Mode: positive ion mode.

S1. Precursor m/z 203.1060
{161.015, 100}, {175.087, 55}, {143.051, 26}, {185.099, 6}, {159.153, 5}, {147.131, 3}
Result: Composition C13H15O2+; not identified further. A better scan would help confirm this. Some main peaks are unassigned, so the spectrum may be mixed. RT = 686 s

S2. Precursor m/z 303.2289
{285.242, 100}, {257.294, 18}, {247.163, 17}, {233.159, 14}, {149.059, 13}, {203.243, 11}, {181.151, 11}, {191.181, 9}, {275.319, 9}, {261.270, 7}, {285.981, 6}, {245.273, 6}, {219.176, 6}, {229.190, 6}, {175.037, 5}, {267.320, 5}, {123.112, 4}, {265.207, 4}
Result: Tentative composition C18H32NaO2+. Another ion of the same compound would help confirm this. Some main peaks are unassigned, so the spectrum may be mixed. RT = 696 s

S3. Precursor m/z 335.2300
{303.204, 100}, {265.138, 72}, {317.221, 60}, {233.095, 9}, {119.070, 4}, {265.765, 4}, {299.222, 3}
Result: Neutral losses: H2O to 317.221, CH4O to 303.204. No confident formula. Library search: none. RT = 697 s

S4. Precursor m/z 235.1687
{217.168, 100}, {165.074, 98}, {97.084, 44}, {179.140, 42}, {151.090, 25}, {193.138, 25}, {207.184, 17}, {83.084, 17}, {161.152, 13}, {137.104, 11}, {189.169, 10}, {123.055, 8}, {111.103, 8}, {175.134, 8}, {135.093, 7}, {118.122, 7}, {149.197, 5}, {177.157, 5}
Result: Composition C15H23O2+; not identified further. A better scan would help confirm this. Some main peaks are unassigned, so the spectrum may be mixed. RT = 702 s

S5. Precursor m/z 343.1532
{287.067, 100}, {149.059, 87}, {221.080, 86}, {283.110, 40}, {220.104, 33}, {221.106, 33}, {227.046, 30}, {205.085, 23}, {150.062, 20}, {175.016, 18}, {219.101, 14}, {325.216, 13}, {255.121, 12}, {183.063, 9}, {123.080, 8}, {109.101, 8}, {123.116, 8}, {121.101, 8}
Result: Likely calcium adduct ion: CaC14H27N2O5+. (p = 0.51). RT = 703 s

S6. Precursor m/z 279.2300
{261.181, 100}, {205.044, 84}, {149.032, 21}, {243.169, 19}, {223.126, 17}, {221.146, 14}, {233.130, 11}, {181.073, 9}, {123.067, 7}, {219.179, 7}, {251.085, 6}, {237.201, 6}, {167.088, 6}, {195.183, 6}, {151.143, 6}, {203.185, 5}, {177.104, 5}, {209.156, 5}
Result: Tentative composition C18H31O2+. A better scan would help confirm this. Some main peaks are unassigned, so the spectrum may be mixed. RT = 708 s

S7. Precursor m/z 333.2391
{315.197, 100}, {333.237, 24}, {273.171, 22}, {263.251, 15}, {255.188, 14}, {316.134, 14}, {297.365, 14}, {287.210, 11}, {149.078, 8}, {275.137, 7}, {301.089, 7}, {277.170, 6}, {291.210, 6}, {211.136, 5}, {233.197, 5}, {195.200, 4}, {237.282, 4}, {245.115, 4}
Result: Tentative composition C21H33O3+. The call may need more than this one scan. Some main peaks are unassigned, so the spectrum may be mixed. RT = 710 s

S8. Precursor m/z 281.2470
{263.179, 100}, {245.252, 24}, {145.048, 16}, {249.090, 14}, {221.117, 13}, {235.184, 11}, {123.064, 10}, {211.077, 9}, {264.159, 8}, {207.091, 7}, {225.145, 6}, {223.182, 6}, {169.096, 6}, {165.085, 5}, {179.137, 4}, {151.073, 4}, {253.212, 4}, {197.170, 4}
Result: Tentative composition C18H33O2+. A better scan would help confirm this. Some main peaks are unassigned, so the spectrum may be mixed. RT = 715 s

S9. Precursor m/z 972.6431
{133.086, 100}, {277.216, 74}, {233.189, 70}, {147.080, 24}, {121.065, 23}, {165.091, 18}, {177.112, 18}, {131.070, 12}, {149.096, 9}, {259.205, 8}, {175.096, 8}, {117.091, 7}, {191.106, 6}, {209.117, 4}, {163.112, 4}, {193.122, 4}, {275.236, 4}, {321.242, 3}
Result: C48H94NO18+; most likely C48H90O18 as [M+NH4]+. No structure assigned. (p = 0.71). RT = 718 s.
Fragment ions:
  277.216: C18H29O2+
  259.205: C18H27O+
  233.189: C16H25O+
  209.117: C12H17O3+
  191.106: C12H15O2+
  177.112: C8H17O4+
  175.096: C8H15O4+
  165.091: C10H13O2+
  149.096: C10H13O+
  147.080: C10H11O+
  133.086: C6H13O3+
  131.070: C6H11O3+
  121.065: C8H9O+
  117.091: C6H13O2+
Possible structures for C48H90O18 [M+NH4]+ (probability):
  CC(C)(C)CC(C)(C)c1ccc(OCCOCCOCCOCCOCCOCCOCCOCCOCCOCCOCCOCCOCCOCCOCCOCCOCCO)cc1: 20%
  CCCCCCCCc1ccc(OCCOCCOCCOCCOCCOCCOCCOCCOCCOCCOCCOCCOCCOCCOCCOCCOCCO)cc1: 18%
  other: 62%

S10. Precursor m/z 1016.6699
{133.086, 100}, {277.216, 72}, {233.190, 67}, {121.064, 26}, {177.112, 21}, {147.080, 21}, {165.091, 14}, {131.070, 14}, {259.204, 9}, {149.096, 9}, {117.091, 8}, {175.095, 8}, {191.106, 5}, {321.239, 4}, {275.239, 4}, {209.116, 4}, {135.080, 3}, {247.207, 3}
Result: C50H98NO19+; most likely C50H94O19 as [M+NH4]+. No structure assigned. (p = 0.73). RT = 719 s.
Fragment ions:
  277.216: C18H29O2+
  259.204: C18H27O+
  233.190: C16H25O+
  191.106: C12H15O2+
  177.112: C8H17O4+
  175.095: C8H15O4+
  165.091: C10H13O2+
  149.096: C10H13O+
  147.080: C10H11O+
  133.086: C6H13O3+
  131.070: C6H11O3+
  121.064: C8H9O+
  117.091: C6H13O2+
Possible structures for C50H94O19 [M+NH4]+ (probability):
  CC(C)(C)CC(C)(C)c1ccc(OCCOCCOCCOCCOCCOCCOCCOCCOCCOCCOCCOCCOCCOCCOCCOCCOCCOCCO)cc1: 16%
  CCCCCCCCc1ccc(OCCOCCOCCOCCOCCOCCOCCOCCOCCOCCOCCOCCOCCOCCOCCOCCOCCOCCO)cc1: 16%
  other: 68%

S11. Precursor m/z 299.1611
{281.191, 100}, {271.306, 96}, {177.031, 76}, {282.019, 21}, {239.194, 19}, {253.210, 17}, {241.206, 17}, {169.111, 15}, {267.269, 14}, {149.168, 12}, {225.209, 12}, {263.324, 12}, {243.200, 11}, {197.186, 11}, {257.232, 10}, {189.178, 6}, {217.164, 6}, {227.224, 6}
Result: Composition C17H24NaO3+; not identified further. Another ion of the same compound would help confirm this. Some main peaks are unassigned, so the spectrum may be mixed. RT = 724 s

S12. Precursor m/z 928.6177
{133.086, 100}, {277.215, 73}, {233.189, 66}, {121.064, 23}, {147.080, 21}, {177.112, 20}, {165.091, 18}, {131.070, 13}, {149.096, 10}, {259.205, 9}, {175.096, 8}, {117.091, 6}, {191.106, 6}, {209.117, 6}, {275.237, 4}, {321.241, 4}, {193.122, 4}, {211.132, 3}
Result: [M+NH4]+ of C46H86O17; a weak lead is CCCCCCCCc1ccc(OCCOCCOCCOCCOCCOCCOCCOCCOCCOCCOCCOCCOCCOCCOCCOCCO)cc1 or something close to it. (p = 0.50). RT = 725 s.
Fragment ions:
  321.241: C20H33O3+
  277.215: C18H29O2+
  275.237: C19H31O+
  259.205: C18H27O+
  233.189: C16H25O+
  209.117: C12H17O3+
  191.106: C12H15O2+
  177.112: C8H17O4+
  175.096: C8H15O4+
  165.091: C10H13O2+
  149.096: C10H13O+
  147.080: C10H11O+
  133.086: C6H13O3+
  131.070: C6H11O3+
  121.064: C8H9O+
  117.091: C6H13O2+
Possible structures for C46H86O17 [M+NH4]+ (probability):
  CC(C)(C)CC(C)(C)c1ccc(OCCOCCOCCOCCOCCOCCOCCOCCOCCOCCOCCOCCOCCOCCOCCOCCO)cc1: 27%
  CCCCCCCCc1ccc(OCCOCCOCCOCCOCCOCCOCCOCCOCCOCCOCCOCCOCCOCCOCCOCCO)cc1: 13%
  other: 60%

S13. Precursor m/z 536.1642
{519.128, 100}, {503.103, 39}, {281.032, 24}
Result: Likely siloxane background ion. A better scan would help confirm this. (p = 0.93). RT = 728 s

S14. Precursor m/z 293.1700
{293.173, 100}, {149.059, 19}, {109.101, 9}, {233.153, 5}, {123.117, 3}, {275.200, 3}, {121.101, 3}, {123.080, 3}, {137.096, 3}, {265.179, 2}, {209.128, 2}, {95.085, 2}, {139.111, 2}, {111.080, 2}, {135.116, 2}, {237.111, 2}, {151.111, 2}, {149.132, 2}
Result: Low-mass fragments fit 149.132 C11H17+, 135.116 C10H15+, 95.085 C7H11+. No confident formula. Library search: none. RT = 730 s

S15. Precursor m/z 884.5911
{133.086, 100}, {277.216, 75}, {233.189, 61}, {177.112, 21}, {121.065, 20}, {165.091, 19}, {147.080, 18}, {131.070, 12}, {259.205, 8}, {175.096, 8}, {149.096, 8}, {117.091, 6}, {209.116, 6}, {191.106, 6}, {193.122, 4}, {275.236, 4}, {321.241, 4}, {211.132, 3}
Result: C44H86NO16+; most likely C44H82O16 as [M+NH4]+. No structure assigned. (p = 0.72). RT = 734 s.
Fragment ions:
  277.216: C18H29O2+
  275.236: C19H31O+
  259.205: C18H27O+
  233.189: C16H25O+
  209.116: C12H17O3+
  193.122: C12H17O2+
  191.106: C12H15O2+
  177.112: C8H17O4+
  175.096: C8H15O4+
  165.091: C10H13O2+
  149.096: C10H13O+
  147.080: C10H11O+
  133.086: C6H13O3+
  131.070: C6H11O3+
  121.065: C8H9O+
  117.091: C6H13O2+
Possible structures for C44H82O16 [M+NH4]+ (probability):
  CC(C)(C)CC(C)(C)c1ccc(OCCOCCOCCOCCOCCOCCOCCOCCOCCOCCOCCOCCOCCOCCOCCO)cc1: 31%
  CCCCCCCCc1ccc(OCCOCCOCCOCCOCCOCCOCCOCCOCCOCCOCCOCCOCCOCCOCCO)cc1: 12%
  other: 57%

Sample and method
Species: Homo sapiens
Mass spectrometer: LTQ Orbitrap Velos
Study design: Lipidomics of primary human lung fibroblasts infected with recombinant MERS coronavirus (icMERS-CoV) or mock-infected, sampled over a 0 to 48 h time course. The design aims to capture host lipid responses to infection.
Material: primary lung fibroblasts
Time: 0 h
Method: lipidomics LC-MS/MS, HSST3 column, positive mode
Treatment: mock infection (control)
Title: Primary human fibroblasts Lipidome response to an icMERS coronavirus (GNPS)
